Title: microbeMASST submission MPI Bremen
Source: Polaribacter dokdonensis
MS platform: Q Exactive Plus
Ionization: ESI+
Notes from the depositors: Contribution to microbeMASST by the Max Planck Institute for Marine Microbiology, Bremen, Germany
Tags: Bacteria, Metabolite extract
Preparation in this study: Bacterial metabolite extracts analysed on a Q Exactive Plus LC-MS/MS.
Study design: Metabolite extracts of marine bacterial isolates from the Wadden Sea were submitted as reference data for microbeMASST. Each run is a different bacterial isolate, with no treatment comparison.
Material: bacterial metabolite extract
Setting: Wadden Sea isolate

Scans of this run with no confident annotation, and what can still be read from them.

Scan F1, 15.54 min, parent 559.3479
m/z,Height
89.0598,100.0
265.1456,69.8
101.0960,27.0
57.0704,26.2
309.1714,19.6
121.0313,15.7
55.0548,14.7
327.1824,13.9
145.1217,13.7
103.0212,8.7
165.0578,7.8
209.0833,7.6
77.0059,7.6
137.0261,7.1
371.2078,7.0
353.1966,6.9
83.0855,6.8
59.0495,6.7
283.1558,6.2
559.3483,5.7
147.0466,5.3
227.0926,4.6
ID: Ion formula probably C26H55O10S+. This ion alone may not settle the call.
Annotated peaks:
- 55.0548: C4H7+
- 57.0704: C4H9+
- 59.0495: C3H7O+
- 77.0059: C2H5OS+
- 83.0855: C6H11+
- 89.0598: C4H9O2+
- 101.0960: C6H13O+
- 103.0212: C4H7OS+
- 121.0313: C4H9O2S+
- 137.0261: C4H9O3S+
- 145.1217: C8H17O2+
- 147.0466: C6H11O2S+
- 165.0578: C6H13O3S+
- 209.0833: C8H17O4S+
- 265.1456: C12H25O4S+
- 327.1824: C14H31O6S+
- 371.2078: C16H35O7S+ (C10H20O3 lost)
- 559.3483: precursor

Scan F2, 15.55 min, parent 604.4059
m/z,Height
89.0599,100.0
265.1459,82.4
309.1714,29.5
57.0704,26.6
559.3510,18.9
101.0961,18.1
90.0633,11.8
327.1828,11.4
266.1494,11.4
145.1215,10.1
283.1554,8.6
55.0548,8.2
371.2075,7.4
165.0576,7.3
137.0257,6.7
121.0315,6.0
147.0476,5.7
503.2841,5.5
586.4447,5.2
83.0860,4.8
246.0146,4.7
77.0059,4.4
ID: Ion formula probably C28H62NO10S+.
Annotated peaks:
- 55.0548: C4H7+
- 57.0704: C4H9+
- 77.0059: C2H5OS+
- 83.0860: C6H11+
- 89.0599: C4H9O2+
- 101.0961: C6H13O+
- 121.0315: C4H9O2S+
- 145.1215: C8H17O2+
- 147.0476: C6H11O2S+
- 165.0576: C6H13O3S+
- 265.1459: C12H25O4S+
- 327.1828: C14H31O6S+
- 559.3510: C26H55O10S+ (C2H7N lost)

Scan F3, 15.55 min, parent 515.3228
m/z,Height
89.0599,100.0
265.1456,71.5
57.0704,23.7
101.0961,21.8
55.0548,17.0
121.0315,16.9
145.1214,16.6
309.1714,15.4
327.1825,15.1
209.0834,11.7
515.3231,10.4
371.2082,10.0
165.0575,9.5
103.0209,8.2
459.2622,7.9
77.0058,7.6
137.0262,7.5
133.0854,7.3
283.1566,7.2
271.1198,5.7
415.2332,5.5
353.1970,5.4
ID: Ion formula probably C24H51O9S+. This ion alone may not settle the call.
Annotated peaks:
- 55.0548: C4H7+
- 57.0704: C4H9+
- 77.0058: C2H5OS+
- 89.0599: C4H9O2+
- 101.0961: C6H13O+
- 103.0209: C4H7OS+
- 121.0315: C4H9O2S+
- 133.0854: C6H13O3+
- 137.0262: C4H9O3S+
- 145.1214: C8H17O2+
- 165.0575: C6H13O3S+
- 209.0834: C8H17O4S+
- 265.1456: C12H25O4S+
- 271.1198: C10H23O6S+
- 283.1566: C12H27O5S+
- 309.1714: C14H29O5S+
- 327.1825: C14H31O6S+ (C10H20O3 lost)
- 371.2082: C16H35O7S+ (C8H16O2 lost)
- 459.2622: C20H43O9S+ (C4H8 lost)
- 515.3231: precursor
